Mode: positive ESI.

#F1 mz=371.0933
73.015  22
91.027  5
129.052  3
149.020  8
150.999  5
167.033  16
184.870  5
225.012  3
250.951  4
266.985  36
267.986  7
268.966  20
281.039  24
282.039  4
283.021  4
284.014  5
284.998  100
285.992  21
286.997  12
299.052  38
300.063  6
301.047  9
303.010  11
Likely iron adduct ion: FeC14H23N2O6+. A better scan would help confirm this. Observed at 433 s.

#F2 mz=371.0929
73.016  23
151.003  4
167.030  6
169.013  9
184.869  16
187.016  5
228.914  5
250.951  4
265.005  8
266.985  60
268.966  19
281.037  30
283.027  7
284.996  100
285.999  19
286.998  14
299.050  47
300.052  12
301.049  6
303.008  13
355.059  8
Likely iron adduct ion: FeC14H23N2O6+. A better scan would help confirm this. Observed at 466 s.

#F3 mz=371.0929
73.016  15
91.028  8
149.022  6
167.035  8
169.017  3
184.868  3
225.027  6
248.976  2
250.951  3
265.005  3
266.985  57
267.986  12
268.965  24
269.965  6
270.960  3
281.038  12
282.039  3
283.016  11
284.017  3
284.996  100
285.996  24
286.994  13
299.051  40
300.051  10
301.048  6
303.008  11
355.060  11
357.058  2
Likely iron adduct ion: FeC14H23N2O6+. A better scan would help confirm this. Observed at 467 s.

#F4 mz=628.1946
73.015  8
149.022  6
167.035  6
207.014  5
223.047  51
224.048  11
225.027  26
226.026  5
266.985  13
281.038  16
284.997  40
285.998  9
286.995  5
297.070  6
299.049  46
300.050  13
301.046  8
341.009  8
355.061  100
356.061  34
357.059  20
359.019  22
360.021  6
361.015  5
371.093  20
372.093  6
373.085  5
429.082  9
Best ion formula, uncertain: C27H34NO16+. This ion alone may not settle the call. Observed at 469 s.
Peaks: 357.059 C18H13O8+ | 356.061 C14H14NO10+ | 207.014 C6H7O8+ | 167.035 C8H7O4+ | 149.022 C8H5O3+

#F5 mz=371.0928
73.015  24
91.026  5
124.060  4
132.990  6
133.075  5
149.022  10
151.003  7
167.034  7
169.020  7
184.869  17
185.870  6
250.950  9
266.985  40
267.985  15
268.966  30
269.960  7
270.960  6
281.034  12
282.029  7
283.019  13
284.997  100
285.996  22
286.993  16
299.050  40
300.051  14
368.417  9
Likely iron adduct ion: FeC14H23N2O6+. A better scan would help confirm this. Observed at 470 s.

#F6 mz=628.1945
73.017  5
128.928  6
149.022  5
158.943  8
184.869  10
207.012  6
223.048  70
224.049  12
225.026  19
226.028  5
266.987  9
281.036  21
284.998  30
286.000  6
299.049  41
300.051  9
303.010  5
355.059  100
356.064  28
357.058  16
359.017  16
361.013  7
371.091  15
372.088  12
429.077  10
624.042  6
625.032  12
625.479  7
Best ion formula, uncertain: C27H34NO16+. This ion alone may not settle the call. Observed at 471 s.
Peaks: 357.058 C18H13O8+ | 207.012 C6H7O8+

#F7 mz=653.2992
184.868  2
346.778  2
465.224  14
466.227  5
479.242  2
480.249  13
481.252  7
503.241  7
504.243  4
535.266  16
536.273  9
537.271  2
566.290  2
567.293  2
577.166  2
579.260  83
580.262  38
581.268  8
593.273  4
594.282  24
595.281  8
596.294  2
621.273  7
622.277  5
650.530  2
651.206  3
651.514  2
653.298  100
Likely formula C37H40N4O7 ([M+H]+, ion C37H41N4O7+). Observed at 474 s.
Chance of each structure for C37H40N4O7 [M+H]+: 0.13 C=Cc1c2[nH]c(c1C)C=C1N=C(C(=C(O)C(=O)OC)C3=NC(=CC4=NC(=C2)C(C)=C4CC)C(C)=C3C(=O)OC)C(CCC(=O)OC)C1C | 0.87 other
Peaks: 653.298 precursor | 621.273 C36H37N4O6+ | 595.281 C36H39N2O6+ | 593.273 C35H37N4O5+ | 579.260 C34H35N4O5+ | 504.243 C36H30N3+

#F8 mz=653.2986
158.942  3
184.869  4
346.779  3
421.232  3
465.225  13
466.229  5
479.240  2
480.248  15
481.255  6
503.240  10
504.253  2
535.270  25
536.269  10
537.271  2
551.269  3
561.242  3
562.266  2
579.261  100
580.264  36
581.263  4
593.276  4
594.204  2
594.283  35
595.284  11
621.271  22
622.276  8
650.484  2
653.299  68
Likely formula C37H40N4O7 ([M+H]+, ion C37H41N4O7+). Observed at 477 s.
Chance of each structure for C37H40N4O7 [M+H]+: 0.13 C=Cc1c2[nH]c(c1C)C=C1N=C(C(=C(O)C(=O)OC)C3=NC(=CC4=NC(=C2)C(C)=C4CC)C(C)=C3C(=O)OC)C(CCC(=O)OC)C1C | 0.87 other
Peaks: 653.299 precursor | 621.271 C36H37N4O6+ | 593.276 C35H37N4O5+ | 581.263 C35H37N2O6+ | 579.261 C34H35N4O5+ | 480.248 C27H34N3O5+

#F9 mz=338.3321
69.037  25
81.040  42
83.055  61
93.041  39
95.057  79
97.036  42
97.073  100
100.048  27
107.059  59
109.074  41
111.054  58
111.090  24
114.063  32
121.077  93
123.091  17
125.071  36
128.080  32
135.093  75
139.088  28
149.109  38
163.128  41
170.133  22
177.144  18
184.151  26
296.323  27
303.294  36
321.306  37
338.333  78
Precursor loses H2O + NH3 to 303.294. Fragments with one fitting formula: 123.091 C7H11N2+. Observed at 480 s.

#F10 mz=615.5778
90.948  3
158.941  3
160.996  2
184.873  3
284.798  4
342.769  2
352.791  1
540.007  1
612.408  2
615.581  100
Likely inorganic or metal-containing ion. A better scan would help confirm this. Observed at 550 s.

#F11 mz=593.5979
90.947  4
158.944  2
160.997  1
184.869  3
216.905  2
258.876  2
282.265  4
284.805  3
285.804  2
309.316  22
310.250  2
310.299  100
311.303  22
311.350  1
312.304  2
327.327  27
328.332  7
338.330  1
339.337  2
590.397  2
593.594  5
Candidate ion formulas, none certain: C38H77N2O2+ 0.17. Observed at 553 s.

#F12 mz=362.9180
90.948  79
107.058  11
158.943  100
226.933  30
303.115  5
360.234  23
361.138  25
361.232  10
Likely inorganic or metal-containing ion. Observed at 573 s.

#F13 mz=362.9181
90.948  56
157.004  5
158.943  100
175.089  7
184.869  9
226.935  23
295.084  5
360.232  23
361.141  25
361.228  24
Likely inorganic or metal-containing ion. Observed at 575 s.

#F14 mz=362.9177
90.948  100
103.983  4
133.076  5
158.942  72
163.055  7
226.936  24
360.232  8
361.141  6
Likely inorganic or metal-containing ion. Observed at 590 s.

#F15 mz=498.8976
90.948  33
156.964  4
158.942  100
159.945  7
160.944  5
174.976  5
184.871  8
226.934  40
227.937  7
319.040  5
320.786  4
Likely inorganic or metal-containing ion. Observed at 591 s.

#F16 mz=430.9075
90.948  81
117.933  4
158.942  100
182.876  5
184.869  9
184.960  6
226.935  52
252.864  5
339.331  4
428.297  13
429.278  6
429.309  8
Likely inorganic or metal-containing ion. Observed at 592 s.

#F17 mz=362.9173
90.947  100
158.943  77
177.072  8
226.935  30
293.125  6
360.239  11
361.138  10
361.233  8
Likely inorganic or metal-containing ion. Observed at 592 s.

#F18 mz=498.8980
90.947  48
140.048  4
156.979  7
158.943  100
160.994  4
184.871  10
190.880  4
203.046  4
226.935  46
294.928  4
Likely inorganic or metal-containing ion. Observed at 593 s.

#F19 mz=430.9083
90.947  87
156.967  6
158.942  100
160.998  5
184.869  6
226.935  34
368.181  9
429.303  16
Likely inorganic or metal-containing ion. Observed at 594 s.

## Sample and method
Organism listed for the study: Rivulariaceae
MS platform: maXis
Method: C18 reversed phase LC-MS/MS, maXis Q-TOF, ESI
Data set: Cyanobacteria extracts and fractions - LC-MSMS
Keywords: Rivulariaceae, Cyanobacteria
